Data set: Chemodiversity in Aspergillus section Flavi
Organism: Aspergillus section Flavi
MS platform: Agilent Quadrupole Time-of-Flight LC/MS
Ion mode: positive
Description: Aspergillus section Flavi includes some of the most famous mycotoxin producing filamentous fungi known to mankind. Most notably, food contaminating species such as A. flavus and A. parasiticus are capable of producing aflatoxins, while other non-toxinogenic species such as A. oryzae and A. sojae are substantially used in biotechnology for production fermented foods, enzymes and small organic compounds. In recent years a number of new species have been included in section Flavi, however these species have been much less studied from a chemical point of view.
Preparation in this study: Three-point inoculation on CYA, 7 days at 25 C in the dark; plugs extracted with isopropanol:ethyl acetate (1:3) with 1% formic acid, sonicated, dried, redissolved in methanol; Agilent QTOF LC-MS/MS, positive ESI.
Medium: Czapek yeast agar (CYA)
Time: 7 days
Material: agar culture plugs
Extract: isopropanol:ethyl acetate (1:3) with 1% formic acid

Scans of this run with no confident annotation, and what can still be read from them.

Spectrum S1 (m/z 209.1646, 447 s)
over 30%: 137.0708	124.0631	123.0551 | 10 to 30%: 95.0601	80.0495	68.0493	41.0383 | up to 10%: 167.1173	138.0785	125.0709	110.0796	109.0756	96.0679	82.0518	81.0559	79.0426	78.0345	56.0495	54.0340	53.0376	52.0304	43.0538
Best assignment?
Likely formula C12H20N2O ([M+H]+, ion C12H21N2O+).
Possible structures for C12H20N2O [M+H]+ (probability): 23% Flavacol, CC(C)Cc1cnc(CC(C)C)c(=O)[nH]1; 5% Deoxyaspergillic acid, CCC(C)c1cnc(CC(C)C)c(=O)[nH]1; 72% other
Peak assignments: 41.0383 = C3H5+ (C9H16N2O lost); 53.0376 = C4H5+ (C8H16N2O lost); 68.0493 = C4H6N+ (C8H15NO lost); 78.0345 = C5H4N+ (C7H17NO lost); 80.0495 = C5H6N+ (C7H15NO lost); 95.0601 = C5H7N2+ (C7H14O lost); 109.0756 = C6H9N2+ (C6H12O lost); 123.0551 = C6H7N2O+ (C6H14 lost); 124.0631 = C6H8N2O+•; 125.0709 = C6H9N2O+ (C6H12 lost); 137.0708 = C7H9N2O+ (C5H12 lost); 167.1173 = C9H15N2O+ (C3H6 lost)

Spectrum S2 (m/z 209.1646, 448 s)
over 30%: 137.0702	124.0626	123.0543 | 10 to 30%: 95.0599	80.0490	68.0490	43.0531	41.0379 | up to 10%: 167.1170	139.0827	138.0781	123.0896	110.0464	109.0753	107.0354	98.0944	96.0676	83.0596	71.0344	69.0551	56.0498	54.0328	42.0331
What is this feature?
Likely formula C12H20N2O ([M+H]+, ion C12H21N2O+).
Possible structures for C12H20N2O [M+H]+ (probability): 23% Flavacol, CC(C)Cc1cnc(CC(C)C)c(=O)[nH]1; 5% Deoxyaspergillic acid, CCC(C)c1cnc(CC(C)C)c(=O)[nH]1; 72% other
Peak assignments: 41.0379 = C3H5+ (C9H16N2O lost); 42.0331 = C2H4N+ (C10H17NO lost); 43.0531 = C3H7+ (C9H14N2O lost); 54.0328 = C3H4N+ (C9H17NO lost); 56.0498 = C3H6N+ (C9H15NO lost); 68.0490 = C4H6N+ (C8H15NO lost); 80.0490 = C5H6N+ (C7H15NO lost); 83.0596 = C4H7N2+ (C8H14O lost); 95.0599 = C5H7N2+ (C7H14O lost); 109.0753 = C6H9N2+ (C6H12O lost); 123.0543 = C6H7N2O+ (C6H14 lost); 124.0626 = C6H8N2O+•; 137.0702 = C7H9N2O+ (C5H12 lost); 167.1170 = C9H15N2O+ (C3H6 lost)

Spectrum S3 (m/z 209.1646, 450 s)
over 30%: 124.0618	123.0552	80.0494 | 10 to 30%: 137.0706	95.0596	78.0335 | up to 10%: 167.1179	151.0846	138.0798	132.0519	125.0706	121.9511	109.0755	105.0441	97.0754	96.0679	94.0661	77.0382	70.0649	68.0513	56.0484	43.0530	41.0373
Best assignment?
Likely formula C12H20N2O ([M+H]+, ion C12H21N2O+).
Possible structures for C12H20N2O [M+H]+ (probability): 23% Flavacol, CC(C)Cc1cnc(CC(C)C)c(=O)[nH]1; 5% Deoxyaspergillic acid, CCC(C)c1cnc(CC(C)C)c(=O)[nH]1; 72% other
Peak assignments: 56.0484 = C3H6N+ (C9H15NO lost); 70.0649 = C4H8N+ (C8H13NO lost); 77.0382 = C6H5+ (C6H16N2O lost); 78.0335 = C5H4N+ (C7H17NO lost); 80.0494 = C5H6N+ (C7H15NO lost); 95.0596 = C5H7N2+ (C7H14O lost); 97.0754 = C5H9N2+ (C7H12O lost); 105.0441 = C6H5N2+ (C6H16O lost); 109.0755 = C6H9N2+ (C6H12O lost); 123.0552 = C6H7N2O+ (C6H14 lost); 124.0618 = C6H8N2O+•; 125.0706 = C6H9N2O+ (C6H12 lost); 137.0706 = C7H9N2O+ (C5H12 lost); 167.1179 = C9H15N2O+ (C3H6 lost)

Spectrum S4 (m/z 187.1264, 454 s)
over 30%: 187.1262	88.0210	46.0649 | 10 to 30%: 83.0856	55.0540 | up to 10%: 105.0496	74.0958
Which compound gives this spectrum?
[M+H]+ of C9H18N2S, probably 3-cyclohexyl-1,1-dimethylthiourea, CN(C)C(=S)NC1CCCCC1.
Possible structures for C9H18N2S [M+H]+ (probability): 79% 3-cyclohexyl-1,1-dimethylthiourea, CN(C)C(=S)NC1CCCCC1; 21% other
Peak assignments: 46.0649 = C2H8N+ (C7H11NS lost); 55.0540 = C4H7+ (C5H12N2S lost); 74.0958 = C4H12N+ (C5H7NS lost); 83.0856 = C6H11+ from *C1CCCCC1; 88.0210 = C3H6NS+ (C6H13N lost); 187.1262 = C9H19N2S+ precursor

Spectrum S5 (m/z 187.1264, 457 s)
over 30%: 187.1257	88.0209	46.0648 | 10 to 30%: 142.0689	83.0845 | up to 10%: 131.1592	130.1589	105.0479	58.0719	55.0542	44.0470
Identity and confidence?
[M+H]+ of C9H18N2S, probably 3-cyclohexyl-1,1-dimethylthiourea, CN(C)C(=S)NC1CCCCC1.
Possible structures for C9H18N2S [M+H]+ (probability): 78% 3-cyclohexyl-1,1-dimethylthiourea, CN(C)C(=S)NC1CCCCC1; 22% other
Peak assignments: 46.0648 = C2H8N+ (C7H11NS lost); 55.0542 = C4H7+ (C5H12N2S lost); 83.0845 = C6H11+ from *C1CCCCC1; 88.0209 = C3H6NS+ (C6H13N lost); 142.0689 = C7H12NS+ (C2H7N lost); 187.1257 = C9H19N2S+ precursor

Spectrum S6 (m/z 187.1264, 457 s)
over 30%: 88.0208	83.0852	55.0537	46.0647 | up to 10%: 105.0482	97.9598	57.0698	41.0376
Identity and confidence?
[M+H]+ of C9H18N2S, probably 3-cyclohexyl-1,1-dimethylthiourea, CN(C)C(=S)NC1CCCCC1.
Possible structures for C9H18N2S [M+H]+ (probability): 78% 3-cyclohexyl-1,1-dimethylthiourea, CN(C)C(=S)NC1CCCCC1; 22% other
Peak assignments: 41.0376 = C3H5+ (C6H14N2S lost); 46.0647 = C2H8N+ (C7H11NS lost); 55.0537 = C4H7+ (C5H12N2S lost); 57.0698 = C4H9+ (C5H10N2S lost); 83.0852 = C6H11+ from *C1CCCCC1; 88.0208 = C3H6NS+ (C6H13N lost); 105.0482 = C3H9N2S+ (C6H10 lost)

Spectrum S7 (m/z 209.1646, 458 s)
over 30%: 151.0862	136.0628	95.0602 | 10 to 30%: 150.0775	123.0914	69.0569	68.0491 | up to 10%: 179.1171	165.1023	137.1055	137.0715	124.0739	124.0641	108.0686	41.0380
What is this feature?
Likely formula C12H20N2O ([M+H]+, ion C12H21N2O+). Class: Diazines.
Possible structures for C12H20N2O [M+H]+ (probability): 13% 5-Isobutyl-2-isopropyl-3-methoxypyrazine, COc1nc(CC(C)C)cnc1C(C)C; 8% Deoxyaspergillic acid, CCC(C)c1cnc(CC(C)C)c(=O)[nH]1; 8% 5-sec-Butyl-2-isopropyl-3-methoxypyrazine, CCC(C)c1cnc(C(C)C)c(OC)n1; 7% 3,6-Di-sec-butyl-2(1H)-pyrazinone, CCC(C)c1cnc(C(C)CC)c(=O)[nH]1; 64% other
Peak assignments: 41.0380 = C3H5+ (C9H16N2O lost); 68.0491 = C4H6N+ (C8H15NO lost); 95.0602 = C5H7N2+ (C7H14O lost); 123.0914 = C7H11N2+ (C5H10O lost); 137.0715 = C7H9N2O+ (C5H12 lost); 151.0862 = C8H11N2O+ (C4H10 lost); 165.1023 = C9H13N2O+ (C3H8 lost); 179.1171 = C10H15N2O+ (C2H6 lost)

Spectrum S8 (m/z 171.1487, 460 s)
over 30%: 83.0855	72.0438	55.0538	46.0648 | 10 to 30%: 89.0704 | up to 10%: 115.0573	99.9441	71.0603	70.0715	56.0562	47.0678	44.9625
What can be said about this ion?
[M+H]+ of C9H18N2O, probably 3-Cyclohexyl-1,1-dimethylurea, CN(C)C(=O)NC1CCCCC1. Class: Organic carbonic acids and derivatives.
Possible structures for C9H18N2O [M+H]+ (probability): 73% 3-Cyclohexyl-1,1-dimethylurea, CN(C)C(=O)NC1CCCCC1; 27% other
Peak assignments: 46.0648 = C2H8N+ (C7H11NO lost); 55.0538 = C4H7+ (C5H12N2O lost); 71.0603 = C3H7N2+ (C6H12O lost); 72.0438 = C3H6NO+ (C6H13N lost); 83.0855 = C6H11+ from *C1CCCCC1; 89.0704 = C3H9N2O+ (C6H10 lost)

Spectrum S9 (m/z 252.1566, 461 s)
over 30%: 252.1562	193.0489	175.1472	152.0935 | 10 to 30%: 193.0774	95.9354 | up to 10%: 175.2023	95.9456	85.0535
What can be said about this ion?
Tentative composition C12H23NNaO3+. This scan alone may not settle the call. Much of the strong signal is not assigned to this ion.

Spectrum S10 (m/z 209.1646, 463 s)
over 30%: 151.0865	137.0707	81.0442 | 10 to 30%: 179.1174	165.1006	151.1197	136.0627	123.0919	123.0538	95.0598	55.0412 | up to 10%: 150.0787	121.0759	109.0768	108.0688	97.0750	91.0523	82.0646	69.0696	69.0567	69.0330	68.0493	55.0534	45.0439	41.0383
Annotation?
Likely formula C12H20N2O ([M+H]+, ion C12H21N2O+). Class: Diazines.
Possible structures for C12H20N2O [M+H]+ (probability): 13% 5-Isobutyl-2-isopropyl-3-methoxypyrazine, COc1nc(CC(C)C)cnc1C(C)C; 8% Deoxyaspergillic acid, CCC(C)c1cnc(CC(C)C)c(=O)[nH]1; 8% 5-sec-Butyl-2-isopropyl-3-methoxypyrazine, CCC(C)c1cnc(C(C)C)c(OC)n1; 7% 3,6-Di-sec-butyl-2(1H)-pyrazinone, CCC(C)c1cnc(C(C)CC)c(=O)[nH]1; 64% other
Peak assignments: 41.0383 = C3H5+ (C9H16N2O lost); 68.0493 = C4H6N+ (C8H15NO lost); 69.0330 = C4H5O+ (C8H16N2 lost); 69.0696 = C5H9+ (C7H12N2O lost); 81.0442 = C4H5N2+ (C8H16O lost); 82.0646 = C5H8N+ (C7H13NO lost); 95.0598 = C5H7N2+ (C7H14O lost); 97.0750 = C5H9N2+ (C7H12O lost); 121.0759 = C7H9N2+ (C5H12O lost); 123.0919 = C7H11N2+ (C5H10O lost); 137.0707 = C7H9N2O+ (C5H12 lost); 151.0865 = C8H11N2O+ (C4H10 lost); 179.1174 = C10H15N2O+ (C2H6 lost)

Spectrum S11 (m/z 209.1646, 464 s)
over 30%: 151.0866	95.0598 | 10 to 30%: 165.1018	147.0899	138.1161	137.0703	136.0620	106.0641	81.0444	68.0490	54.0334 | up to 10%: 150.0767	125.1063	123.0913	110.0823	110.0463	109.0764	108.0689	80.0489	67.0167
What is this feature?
Likely formula C12H20N2O ([M+H]+, ion C12H21N2O+). Class: Diazines.
Possible structures for C12H20N2O [M+H]+ (probability): 13% 5-Isobutyl-2-isopropyl-3-methoxypyrazine, COc1nc(CC(C)C)cnc1C(C)C; 8% Deoxyaspergillic acid, CCC(C)c1cnc(CC(C)C)c(=O)[nH]1; 8% 5-sec-Butyl-2-isopropyl-3-methoxypyrazine, CCC(C)c1cnc(C(C)C)c(OC)n1; 7% 3,6-Di-sec-butyl-2(1H)-pyrazinone, CCC(C)c1cnc(C(C)CC)c(=O)[nH]1; 64% other
Peak assignments: 54.0334 = C3H4N+ (C9H17NO lost); 67.0167 = C4H3O+ (C8H18N2 lost); 68.0490 = C4H6N+ (C8H15NO lost); 80.0489 = C5H6N+ (C7H15NO lost); 81.0444 = C4H5N2+ (C8H16O lost); 95.0598 = C5H7N2+ (C7H14O lost); 106.0641 = C7H8N+ (C5H13NO lost); 123.0913 = C7H11N2+ (C5H10O lost); 125.1063 = C7H13N2+ (C5H8O lost); 137.0703 = C7H9N2O+ (C5H12 lost); 151.0866 = C8H11N2O+ (C4H10 lost); 165.1018 = C9H13N2O+ (C3H8 lost)

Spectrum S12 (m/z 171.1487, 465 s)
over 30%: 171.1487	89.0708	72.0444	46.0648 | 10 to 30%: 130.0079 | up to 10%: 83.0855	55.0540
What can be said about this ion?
[M+H]+ of C9H18N2O, probably 3-Cyclohexyl-1,1-dimethylurea, CN(C)C(=O)NC1CCCCC1. Class: Organic carbonic acids and derivatives.
Possible structures for C9H18N2O [M+H]+ (probability): 73% 3-Cyclohexyl-1,1-dimethylurea, CN(C)C(=O)NC1CCCCC1; 27% other
Peak assignments: 46.0648 = C2H8N+ (C7H11NO lost); 55.0540 = C4H7+ (C5H12N2O lost); 72.0444 = C3H6NO+ (C6H13N lost); 83.0855 = C6H11+ from *C1CCCCC1; 89.0708 = C3H9N2O+ (C6H10 lost); 171.1487 = C9H19N2O+ precursor

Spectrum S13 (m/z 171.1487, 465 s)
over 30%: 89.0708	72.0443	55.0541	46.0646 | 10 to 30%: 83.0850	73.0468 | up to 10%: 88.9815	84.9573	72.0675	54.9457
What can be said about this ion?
[M+H]+ of C9H18N2O, probably 3-Cyclohexyl-1,1-dimethylurea, CN(C)C(=O)NC1CCCCC1. Class: Organic carbonic acids and derivatives.
Possible structures for C9H18N2O [M+H]+ (probability): 73% 3-Cyclohexyl-1,1-dimethylurea, CN(C)C(=O)NC1CCCCC1; 27% other
Peak assignments: 46.0646 = C2H8N+ (C7H11NO lost); 55.0541 = C4H7+ (C5H12N2O lost); 72.0443 = C3H6NO+ (C6H13N lost); 83.0850 = C6H11+ from *C1CCCCC1; 89.0708 = C3H9N2O+ (C6H10 lost)

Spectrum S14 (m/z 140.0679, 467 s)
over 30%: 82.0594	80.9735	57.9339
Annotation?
Tentative composition C5H11NNaO2+. This scan alone may not settle the call. Much of the strong signal is not assigned to this ion.

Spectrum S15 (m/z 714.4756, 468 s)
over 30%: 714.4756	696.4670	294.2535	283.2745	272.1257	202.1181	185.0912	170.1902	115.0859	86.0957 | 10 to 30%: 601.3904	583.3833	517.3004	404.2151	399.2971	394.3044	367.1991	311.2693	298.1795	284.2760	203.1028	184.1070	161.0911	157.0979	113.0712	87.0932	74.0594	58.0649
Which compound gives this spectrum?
Tentative formulas, best first: C37H65N5NaO7+ (100% of fragment height). Precursor loses H2O to 696.4670. Small ions: 170.1902 C11H24N+, 161.0911 C6H13N2O3+, 115.0859 C5H11N2O+, 113.0712 C5H9N2O+, 86.0957 C5H12N+, 74.0594 C3H8NO+, 58.0649 C3H8N+. Often a marker: 86.0957 (leucine or isoleucine immonium); isomers are possible.

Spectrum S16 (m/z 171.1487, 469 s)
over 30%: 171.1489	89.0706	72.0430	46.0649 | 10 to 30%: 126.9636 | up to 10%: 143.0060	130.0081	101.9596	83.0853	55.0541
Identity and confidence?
[M+H]+ of C9H18N2O, probably 3-Cyclohexyl-1,1-dimethylurea, CN(C)C(=O)NC1CCCCC1. Class: Organic carbonic acids and derivatives.
Possible structures for C9H18N2O [M+H]+ (probability): 73% 3-Cyclohexyl-1,1-dimethylurea, CN(C)C(=O)NC1CCCCC1; 27% other
Peak assignments: 46.0649 = C2H8N+ (C7H11NO lost); 55.0541 = C4H7+ (C5H12N2O lost); 83.0853 = C6H11+ from *C1CCCCC1; 89.0706 = C3H9N2O+ (C6H10 lost); 171.1489 = C9H19N2O+ precursor

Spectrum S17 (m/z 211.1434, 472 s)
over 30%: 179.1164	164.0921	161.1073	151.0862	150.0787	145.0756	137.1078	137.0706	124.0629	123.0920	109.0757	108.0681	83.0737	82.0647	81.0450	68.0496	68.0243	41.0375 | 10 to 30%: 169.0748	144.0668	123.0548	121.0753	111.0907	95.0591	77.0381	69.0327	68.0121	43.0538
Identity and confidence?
Likely formula C11H18N2O2 ([M+H]+, ion C11H19N2O2+).
Possible structures for C11H18N2O2 [M+H]+ (probability): 15% 3-butan-2-yl-1-hydroxy-6-propan-2-ylpyrazin-2-one, CCC(C)c1ncc(C(C)C)n(O)c1=O; 4% 1-(3-ethyl-1-methylpyrazol-5-yl)-4-methoxybutan-2-one, CCc1cc(CC(=O)CCOC)n(C)n1; 81% other
Peak assignments: 41.0375 = C3H5+ (C8H14N2O2 lost); 43.0538 = C3H7+ (C8H12N2O2 lost); 68.0121 = C3H2NO+ (C8H17NO lost); 68.0496 = C4H6N+ (C7H13NO2 lost); 69.0327 = C4H5O+ (C7H14N2O lost); 77.0381 = C6H5+ (C5H14N2O2 lost); 81.0450 = C4H5N2+ (C7H14O2 lost); 82.0647 = C5H8N+ (C6H11NO2 lost); 95.0591 = C5H7N2+ (C6H12O2 lost); 108.0681 = C6H8N2+•; 109.0757 = C6H9N2+ (C5H10O2 lost); 111.0907 = C6H11N2+ (C5H8O2 lost); 121.0753 = C7H9N2+ (C4H10O2 lost); 123.0548 = C6H7N2O+ (C5H12O lost); 123.0920 = C7H11N2+ (C4H8O2 lost); 124.0629 = C6H8N2O+•; 137.0706 = C7H9N2O+ (C4H10O lost); 137.1078 = C8H13N2+ (C3H6O2 lost); 145.0756 = C9H9N2+ (C2H10O2 lost); 150.0787 = C8H10N2O+•; 151.0862 = C8H11N2O+ (C3H8O lost); 161.1073 = C10H13N2+ (CH6O2 lost); 179.1164 = C10H15N2O+ (CH4O lost)

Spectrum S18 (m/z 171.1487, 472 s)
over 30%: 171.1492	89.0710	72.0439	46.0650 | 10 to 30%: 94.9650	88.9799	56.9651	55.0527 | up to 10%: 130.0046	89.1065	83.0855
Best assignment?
[M+H]+ of C9H18N2O, probably 3-Cyclohexyl-1,1-dimethylurea, CN(C)C(=O)NC1CCCCC1. Class: Organic carbonic acids and derivatives.
Possible structures for C9H18N2O [M+H]+ (probability): 72% 3-Cyclohexyl-1,1-dimethylurea, CN(C)C(=O)NC1CCCCC1; 28% other
Peak assignments: 46.0650 = C2H8N+ (C7H11NO lost); 72.0439 = C3H6NO+ (C6H13N lost); 83.0855 = C6H11+ from *C1CCCCC1; 89.0710 = C3H9N2O+ (C6H10 lost); 171.1492 = C9H19N2O+ precursor

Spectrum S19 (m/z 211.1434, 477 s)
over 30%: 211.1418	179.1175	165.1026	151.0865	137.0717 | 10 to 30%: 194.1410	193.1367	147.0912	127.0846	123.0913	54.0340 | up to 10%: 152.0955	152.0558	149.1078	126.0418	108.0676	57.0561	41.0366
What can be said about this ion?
Tentative formulas, best first: C11H19N2O2+ (65% of fragment height). If C11H19N2O2+: fragments: 179.1175 C10H15N2O+, 165.1026 C9H13N2O+, 151.0865 C8H11N2O+, 149.1078 C9H13N2+, 147.0912 C9H11N2+, 123.0913 C7H11N2+, 54.0340 C3H4N+. Precursor loses CH4O to 179.1175, C2H6O to 165.1026.
